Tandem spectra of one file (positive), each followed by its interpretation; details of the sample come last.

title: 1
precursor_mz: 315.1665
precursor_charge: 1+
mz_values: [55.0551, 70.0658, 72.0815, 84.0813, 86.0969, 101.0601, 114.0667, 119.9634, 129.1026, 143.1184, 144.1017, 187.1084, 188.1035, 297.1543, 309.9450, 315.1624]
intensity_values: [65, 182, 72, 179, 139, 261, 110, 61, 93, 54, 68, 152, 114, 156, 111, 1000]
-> Formula candidates: C13H23N4O5+ 0.67. If right, neutral C13H22N4O5, [M+H]+. Assuming C13H23N4O5+: main product ions: 188.1035 C7H14N3O3+, 187.1084 C8H15N2O3+, 144.1017 C7H14NO2+, 143.1184 C7H15N2O+, 129.1026 C6H13N2O+, 114.0667 C4H8N3O+, 101.0601 C5H9O2+, 86.0969 C5H12N+, 84.0813 C5H10N+, 72.0815 C4H10N+, 70.0658 C4H8N+, 55.0551 C4H7+. Retention 1.1 min.

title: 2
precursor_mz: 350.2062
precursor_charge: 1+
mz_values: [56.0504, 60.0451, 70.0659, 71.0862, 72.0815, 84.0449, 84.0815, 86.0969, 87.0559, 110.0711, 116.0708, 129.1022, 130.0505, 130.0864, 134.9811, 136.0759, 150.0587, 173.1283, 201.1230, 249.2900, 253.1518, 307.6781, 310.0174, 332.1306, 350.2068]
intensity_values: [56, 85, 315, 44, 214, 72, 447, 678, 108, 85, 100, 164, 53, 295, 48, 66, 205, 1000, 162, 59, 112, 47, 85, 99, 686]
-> Ion formula probably C16H29N3NaO4+. This ion alone may not settle the call. Retention 2.0 min.
Assigned peaks: 350.2068: C16H29N3NaO4+ (precursor); 253.1518: C11H22N2NaO3+ (C5H7NO lost); 201.1230: C9H17N2O3+ (C7H12NNaO lost); 173.1283: C8H17N2O2+ (C8H12NNaO2 lost); 136.0759: C8H10NO+; 134.9811: C3N2NaO3+; 130.0864: C6H12NO2+; 130.0505: C5H8NO3+; 129.1022: C6H13N2O+; 116.0708: C5H10NO2+; 110.0711: C5H8N3+; 87.0559: C3H7N2O+; 86.0969: C5H12N+; 84.0815: C5H10N+; 84.0449: C4H6NO+; 72.0815: C4H10N+; 71.0862: C5H11+; 70.0659: C4H8N+; 60.0451: C2H6NO+; 56.0504: C3H6N+

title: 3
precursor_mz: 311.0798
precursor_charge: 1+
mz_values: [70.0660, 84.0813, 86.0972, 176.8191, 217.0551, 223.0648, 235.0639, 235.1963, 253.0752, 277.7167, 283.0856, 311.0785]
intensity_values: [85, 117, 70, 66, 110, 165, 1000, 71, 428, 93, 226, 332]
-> Neutral losses: CO to 283.0856. Small ions: 86.0972 C5H12N+, 84.0813 C5H10N+. Retention 1.7 min.

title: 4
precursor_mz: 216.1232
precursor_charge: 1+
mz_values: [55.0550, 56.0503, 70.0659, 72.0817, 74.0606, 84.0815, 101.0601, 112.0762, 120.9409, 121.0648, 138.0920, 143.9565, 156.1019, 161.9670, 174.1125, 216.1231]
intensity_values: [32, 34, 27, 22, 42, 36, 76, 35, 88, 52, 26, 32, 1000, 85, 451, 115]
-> C10H18NO4+; most likely C10H17NO4 as [M+H]+. No structure assigned. Retention 1.0 min.
Assigned peaks: 216.1231: C10H18NO4+ (precursor); 174.1125: C8H16NO3+ (C2H2O lost); 156.1019: C8H14NO2+ (C2H4O2 lost); 121.0648: C8H9O+ (C2H9NO3 lost); 101.0601: C5H9O2+ (C5H9NO2 lost); 74.0606: C3H8NO+ (C7H10O3 lost)

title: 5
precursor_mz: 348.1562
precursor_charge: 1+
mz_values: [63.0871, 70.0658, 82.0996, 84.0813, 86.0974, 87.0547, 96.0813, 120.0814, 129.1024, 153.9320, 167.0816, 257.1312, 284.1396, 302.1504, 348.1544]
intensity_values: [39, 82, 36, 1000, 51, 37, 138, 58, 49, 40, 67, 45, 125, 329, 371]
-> Formula candidates: C17H22N3O5+ 0.32. Small ions: 167.0816 C8H11N2O2+, 120.0814 C8H10N+, 96.0813 C6H10N+, 84.0813 C5H10N+, 70.0658 C4H8N+. Retention 1.0 min.

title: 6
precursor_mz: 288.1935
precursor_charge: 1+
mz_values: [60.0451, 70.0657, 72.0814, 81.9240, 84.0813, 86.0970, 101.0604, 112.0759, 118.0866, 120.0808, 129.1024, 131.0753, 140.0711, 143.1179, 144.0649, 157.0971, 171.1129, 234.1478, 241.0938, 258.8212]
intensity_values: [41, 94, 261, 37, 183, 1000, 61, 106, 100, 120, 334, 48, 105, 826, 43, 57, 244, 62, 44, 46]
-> Small ions: 171.1129 C8H15N2O2+, 143.1179 C7H15N2O+, 140.0711 C7H10NO2+, 129.1024 C6H13N2O+, 120.0808 C8H10N+, 118.0866 C5H12NO2+, 112.0759 C6H10NO+, 101.0604 C5H9O2+, 86.0970 C5H12N+, 84.0813 C5H10N+, 72.0814 C4H10N+, 70.0657 C4H8N+. Retention 2.0 min.

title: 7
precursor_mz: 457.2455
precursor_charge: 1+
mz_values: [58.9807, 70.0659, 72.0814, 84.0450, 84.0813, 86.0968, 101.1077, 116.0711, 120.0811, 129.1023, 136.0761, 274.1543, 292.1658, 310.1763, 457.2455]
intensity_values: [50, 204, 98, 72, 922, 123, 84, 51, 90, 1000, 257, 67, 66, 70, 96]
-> Tentatively NCCCCC(N)C(=O)NC(Cc1ccccc1)C(=O)NC(Cc1ccc(O)cc1)C(=O)O or a related isomer (C24H32N4O5, [M+H]+). Retention 2.0 min.
Assigned peaks: 457.2455: C24H33N4O5+ (precursor); 310.1763: C15H24N3O4+ (C9H9NO lost); 292.1658: C15H22N3O3+ (C9H11NO2 lost); 274.1543: C15H20N3O2+ (C9H13NO3 lost); 136.0761: C8H10NO+; 129.1023: C6H13N2O+; 120.0811: C8H10N+; 116.0711: C5H10NO2+; 101.1077: C5H13N2+; 86.0968: C5H12N+; 84.0813: C5H10N+; 84.0450: C4H6NO+; 72.0814: C4H10N+; 70.0659: C4H8N+
Candidates for C24H32N4O5 [M+H]+, with the chance of each: NCCCCC(N)C(=O)NC(Cc1ccccc1)C(=O)NC(Cc1ccc(O)cc1)C(=O)O 59%; Lys-Tyr-Phe, NCCCCC(N)C(=O)NC(Cc1ccc(O)cc1)C(=O)NC(Cc1ccccc1)C(=O)O 4%; Phe-Lys-Tyr, NCCCCC(NC(=O)C(N)Cc1ccccc1)C(=O)NC(Cc1ccc(O)cc1)C(=O)O 3%; not listed 34%

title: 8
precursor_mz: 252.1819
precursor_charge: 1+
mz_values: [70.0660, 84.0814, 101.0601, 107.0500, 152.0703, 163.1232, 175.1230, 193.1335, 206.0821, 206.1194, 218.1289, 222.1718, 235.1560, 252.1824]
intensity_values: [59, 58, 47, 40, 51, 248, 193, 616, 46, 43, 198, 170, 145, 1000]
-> Ion formula probably C12H22N5O+. Retention 1.0 min.
Assigned peaks: 252.1824: C12H22N5O+ (precursor); 235.1560: C12H19N4O+ (NH3 lost); 222.1718: C11H20N5+ (CH2O lost); 193.1335: C11H17N2O+ (CH5N3 lost); 175.1230: C11H15N2+ (CH7N3O lost); 163.1232: C10H15N2+ (C2H7N3O lost); 107.0500: C7H7O+ (C5H15N5 lost); 84.0814: C5H10N+ (C7H12N4O lost); 70.0660: C4H8N+ (C8H14N4O lost)
Candidates for C12H21N5O [M+H]+, with the chance of each: Arglecin, CC(C)Cc1ncc(CCCNC(=N)N)[nH]c1=O 26%; CC(C)C1C(=O)C(CCCNC(=N)N)=NC=C1N 13%; not listed 61%

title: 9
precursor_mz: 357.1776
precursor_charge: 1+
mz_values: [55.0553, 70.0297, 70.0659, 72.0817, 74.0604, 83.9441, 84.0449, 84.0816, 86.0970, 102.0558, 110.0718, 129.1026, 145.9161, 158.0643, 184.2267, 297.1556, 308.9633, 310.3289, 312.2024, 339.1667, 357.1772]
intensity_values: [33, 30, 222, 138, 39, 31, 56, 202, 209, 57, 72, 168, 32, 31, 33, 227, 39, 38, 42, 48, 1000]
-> Formula candidates: C15H25N4O6+ 0.28. Small ions: 129.1026 C6H13N2O+, 102.0558 C4H8NO2+, 86.0970 C5H12N+, 84.0816 C5H10N+, 84.0449 C4H6NO+, 74.0604 C3H8NO+, 70.0659 C4H8N+. Retention 2.0 min.

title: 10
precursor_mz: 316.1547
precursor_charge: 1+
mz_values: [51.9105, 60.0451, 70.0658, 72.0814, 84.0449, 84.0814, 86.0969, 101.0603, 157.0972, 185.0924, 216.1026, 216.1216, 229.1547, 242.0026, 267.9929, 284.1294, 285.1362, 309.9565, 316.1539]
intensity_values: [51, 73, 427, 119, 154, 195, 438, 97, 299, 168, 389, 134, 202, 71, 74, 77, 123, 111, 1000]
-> Formula candidates: C18H22NO4+ 0.76. Assuming C18H22NO4+: peaks explained: 284.1294 C17H18NO3+, 216.1026 C13H14NO2+, 101.0603 C5H9O2+, 86.0969 C5H12N+, 84.0814 C5H10N+, 84.0449 C4H6NO+, 72.0814 C4H10N+, 70.0658 C4H8N+, 60.0451 C2H6NO+. Neutral losses: CH4O to 284.1294. Retention 1.2 min.

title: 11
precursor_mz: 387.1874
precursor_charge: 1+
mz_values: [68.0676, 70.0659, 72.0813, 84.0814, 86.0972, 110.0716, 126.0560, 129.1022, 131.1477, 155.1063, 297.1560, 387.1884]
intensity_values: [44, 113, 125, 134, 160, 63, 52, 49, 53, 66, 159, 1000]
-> Ion formula probably C16H27N4O7+. A better scan would help confirm this. Retention 1.9 min.
Assigned peaks: 387.1884: C16H27N4O7+ (precursor); 297.1560: C13H21N4O4+ (C3H6O3 lost); 155.1063: C9H15O2+; 129.1022: C6H13N2O+; 126.0560: C6H8NO2+; 110.0716: C5H8N3+; 86.0972: C5H12N+; 84.0814: C5H10N+; 72.0813: C4H10N+; 70.0659: C4H8N+

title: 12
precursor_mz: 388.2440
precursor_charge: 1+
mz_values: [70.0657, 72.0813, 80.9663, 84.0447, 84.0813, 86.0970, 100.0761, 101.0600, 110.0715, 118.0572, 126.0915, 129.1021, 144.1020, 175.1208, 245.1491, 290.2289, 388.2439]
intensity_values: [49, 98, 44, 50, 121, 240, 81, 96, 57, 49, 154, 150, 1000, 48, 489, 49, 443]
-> Formula candidates: C18H34N3O6+ 0.65. If right, neutral C18H33N3O6, [M+H]+. Assuming C18H34N3O6+: assigned ions: 245.1491 C11H21N2O4+, 144.1020 C7H14NO2+, 129.1021 C6H13N2O+, 126.0915 C7H12NO+, 110.0715 C5H8N3+, 101.0600 C5H9O2+, 100.0761 C5H10NO+, 86.0970 C5H12N+, 84.0813 C5H10N+, 84.0447 C4H6NO+, 72.0813 C4H10N+, 70.0657 C4H8N+. Retention 1.9 min.

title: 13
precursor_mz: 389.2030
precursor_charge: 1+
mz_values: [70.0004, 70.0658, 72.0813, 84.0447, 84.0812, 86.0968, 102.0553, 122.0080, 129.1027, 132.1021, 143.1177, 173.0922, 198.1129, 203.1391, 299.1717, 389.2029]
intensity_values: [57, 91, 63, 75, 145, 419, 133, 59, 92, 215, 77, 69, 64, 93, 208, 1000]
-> Ion formula probably C16H29N4O7+. A better scan would help confirm this. Retention 1.0 min.
Assigned peaks: 389.2029: C16H29N4O7+ (precursor); 299.1717: C13H23N4O4+ (C3H6O3 lost); 203.1391: C9H19N2O3+ (C7H10N2O4 lost); 198.1129: C10H16NO3+ (C6H13N3O4 lost); 173.0922: C7H13N2O3+; 143.1177: C7H15N2O+; 132.1021: C6H14NO2+; 129.1027: C6H13N2O+; 122.0080: C2H4NO5+; 102.0553: C4H8NO2+; 86.0968: C5H12N+; 84.0812: C5H10N+; 84.0447: C4H6NO+; 72.0813: C4H10N+; 70.0658: C4H8N+

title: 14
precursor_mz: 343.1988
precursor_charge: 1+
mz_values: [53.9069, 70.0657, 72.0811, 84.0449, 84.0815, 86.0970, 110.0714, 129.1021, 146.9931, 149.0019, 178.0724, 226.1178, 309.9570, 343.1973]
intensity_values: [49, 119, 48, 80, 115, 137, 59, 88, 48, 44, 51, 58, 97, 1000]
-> Ion formula probably C15H27N4O5+. The call may need more than this one scan. Retention 1.5 min.
Assigned peaks: 343.1973: C15H27N4O5+ (precursor); 129.1021: C6H13N2O+; 110.0714: C5H8N3+; 86.0970: C5H12N+; 84.0815: C5H10N+; 84.0449: C4H6NO+; 72.0811: C4H10N+; 70.0657: C4H8N+

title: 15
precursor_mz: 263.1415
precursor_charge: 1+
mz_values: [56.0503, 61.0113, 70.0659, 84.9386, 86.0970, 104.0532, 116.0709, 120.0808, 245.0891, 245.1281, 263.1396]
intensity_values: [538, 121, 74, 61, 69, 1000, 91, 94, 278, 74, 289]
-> C11H23N2O3S+; most likely C11H22N2O3S as [M+H]+. No structure assigned. Class: Carboxylic acids and derivatives. Retention 1.6 min.
Assigned peaks: 263.1396: C11H23N2O3S+ (precursor); 120.0808: C8H10N+ (C3H13NO3S lost); 116.0709: C5H10NO2+ (C6H13NOS lost); 104.0532: C4H10NS+ (C7H13NO3 lost); 86.0970: C5H12N+ (C6H11NO3S lost); 70.0659: C4H8N+ (C7H15NO3S lost); 61.0113: C2H5S+; 56.0503: C3H6N+
Candidates for C11H22N2O3S [M+H]+, with the chance of each: methionylisoleucine, CCC(C)C(NC(=O)C(N)CCSC)C(=O)O 30%; Met-Leu, CSCCC(N)C(=O)NC(CC(C)C)C(=O)O 17%; not listed 53%

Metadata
Source: Homo sapiens
Acquired on: Q Exactive
Material: feces
Extract: methanol-water (1:1)
Method: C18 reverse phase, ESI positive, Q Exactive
Clinical group: rheumatoid arthritis
Time: visit T1
Treatment: anti-inflammatory diet
Study: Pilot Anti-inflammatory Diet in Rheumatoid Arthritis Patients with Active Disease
